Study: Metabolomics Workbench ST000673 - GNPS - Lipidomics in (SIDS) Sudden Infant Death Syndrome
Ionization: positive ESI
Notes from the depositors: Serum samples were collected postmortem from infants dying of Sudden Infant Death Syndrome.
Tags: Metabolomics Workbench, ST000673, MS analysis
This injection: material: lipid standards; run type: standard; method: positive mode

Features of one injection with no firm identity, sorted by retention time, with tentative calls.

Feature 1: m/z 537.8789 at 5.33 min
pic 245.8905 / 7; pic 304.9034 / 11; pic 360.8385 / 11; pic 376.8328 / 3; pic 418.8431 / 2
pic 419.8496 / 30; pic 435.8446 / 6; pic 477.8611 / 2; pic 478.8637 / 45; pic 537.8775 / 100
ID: Reads as inorganic or metal-containing ion.

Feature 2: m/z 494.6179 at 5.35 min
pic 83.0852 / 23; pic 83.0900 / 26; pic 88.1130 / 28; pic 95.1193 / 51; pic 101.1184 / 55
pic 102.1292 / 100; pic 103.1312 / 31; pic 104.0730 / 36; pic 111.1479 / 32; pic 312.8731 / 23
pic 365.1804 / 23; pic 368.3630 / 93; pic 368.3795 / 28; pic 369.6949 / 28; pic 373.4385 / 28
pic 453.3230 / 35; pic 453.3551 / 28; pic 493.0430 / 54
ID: Low-mass fragments fit 88.1130 C5H14N+, 83.0852 C6H11+.

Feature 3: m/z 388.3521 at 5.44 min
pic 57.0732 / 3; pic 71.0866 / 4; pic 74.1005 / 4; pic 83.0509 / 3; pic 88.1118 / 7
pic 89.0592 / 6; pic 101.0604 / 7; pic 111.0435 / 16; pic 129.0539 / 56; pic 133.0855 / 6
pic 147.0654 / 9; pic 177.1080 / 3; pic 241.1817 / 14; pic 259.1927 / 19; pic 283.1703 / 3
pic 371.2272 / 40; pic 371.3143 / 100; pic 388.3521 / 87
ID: Low-mass fragments fit 101.0604 C5H9O2+, 89.0592 C4H9O2+, 88.1118 C5H14N+.

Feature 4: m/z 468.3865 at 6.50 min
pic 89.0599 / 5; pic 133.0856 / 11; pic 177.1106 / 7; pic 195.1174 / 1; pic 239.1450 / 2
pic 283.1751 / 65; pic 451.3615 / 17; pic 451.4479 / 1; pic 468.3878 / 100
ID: Tentatively Hexaethylene glycol monododecyl ether, CCCCCCCCCCCCOCCOCCOCCOCCOCCOCCO or a related isomer (C24H50O7, [M+NH4]+). Class: Organooxygen compounds.
Ranked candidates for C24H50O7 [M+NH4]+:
  Hexaethylene glycol monododecyl ether, CCCCCCCCCCCCOCCOCCOCCOCCOCCOCCO 0.29
  CCCCCCCCCCC(C)OCCOCCOCCOCCOCCOCCO (in silico) 0.04
  CCCCCCCC(CCCC)OCCOCCOCCOCCOCCOCCO 0.03
  other 0.64
Fragment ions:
  468.3878 C24H54NO7+ (precursor)
  451.3615 C24H51O7+ (NH3 lost)
  283.1751 C12H27O7+

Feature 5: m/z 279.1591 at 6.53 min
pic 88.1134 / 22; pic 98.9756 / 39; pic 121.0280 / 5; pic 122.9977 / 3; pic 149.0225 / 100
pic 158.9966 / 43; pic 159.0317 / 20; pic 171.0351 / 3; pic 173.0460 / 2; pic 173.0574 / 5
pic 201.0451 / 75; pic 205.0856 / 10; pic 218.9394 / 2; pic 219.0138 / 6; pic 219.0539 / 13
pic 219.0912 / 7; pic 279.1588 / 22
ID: Likely calcium adduct ion: CaC10H27N2O4+.

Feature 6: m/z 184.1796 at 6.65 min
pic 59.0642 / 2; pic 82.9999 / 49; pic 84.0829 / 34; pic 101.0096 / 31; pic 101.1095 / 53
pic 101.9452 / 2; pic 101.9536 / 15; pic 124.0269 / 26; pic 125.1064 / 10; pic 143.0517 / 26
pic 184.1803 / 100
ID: Tentative composition C10H22N3+. The call may need more than this one scan. Some main peaks are unassigned, so the spectrum may be mixed.

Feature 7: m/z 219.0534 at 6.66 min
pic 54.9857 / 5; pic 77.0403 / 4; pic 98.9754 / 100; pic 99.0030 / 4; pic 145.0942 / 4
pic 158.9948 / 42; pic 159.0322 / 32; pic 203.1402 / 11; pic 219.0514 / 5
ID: Reads as metal adduct ion.

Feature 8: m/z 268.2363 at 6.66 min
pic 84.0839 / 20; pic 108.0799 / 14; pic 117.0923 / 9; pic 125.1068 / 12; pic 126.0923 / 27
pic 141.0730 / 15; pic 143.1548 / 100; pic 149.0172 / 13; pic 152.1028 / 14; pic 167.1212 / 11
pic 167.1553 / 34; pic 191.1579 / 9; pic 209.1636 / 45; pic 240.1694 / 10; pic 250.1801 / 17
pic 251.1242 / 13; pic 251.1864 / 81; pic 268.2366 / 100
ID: Losses from the precursor: C3H9N to 209.1636. Low-mass fragments fit 143.1548 C8H19N2+, 125.1068 C7H13N2+, 108.0799 C7H10N+.
